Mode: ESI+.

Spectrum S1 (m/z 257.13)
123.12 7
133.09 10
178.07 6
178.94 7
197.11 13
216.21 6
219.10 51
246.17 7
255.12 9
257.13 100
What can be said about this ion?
Tentative composition C15H17N2O2+. A better scan would help confirm this. Eluted at 166 s.

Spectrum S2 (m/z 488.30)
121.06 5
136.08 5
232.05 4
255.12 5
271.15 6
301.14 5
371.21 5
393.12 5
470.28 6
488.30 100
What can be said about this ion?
Tentative composition C26H43NNaO6+. A better scan would help confirm this. Eluted at 178 s.

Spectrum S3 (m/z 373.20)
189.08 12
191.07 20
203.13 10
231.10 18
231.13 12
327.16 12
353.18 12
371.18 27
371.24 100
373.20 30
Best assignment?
Tentative composition C20H30NaO5+. A better scan would help confirm this. Eluted at 198 s.

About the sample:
Sample origin: Cyanobacteria
Instrument: maXis
Preparation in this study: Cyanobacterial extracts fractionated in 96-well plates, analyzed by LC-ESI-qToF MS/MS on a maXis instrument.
Method: LC-ESI-qToF MS/MS, maXis
Study: Cyanobacteria
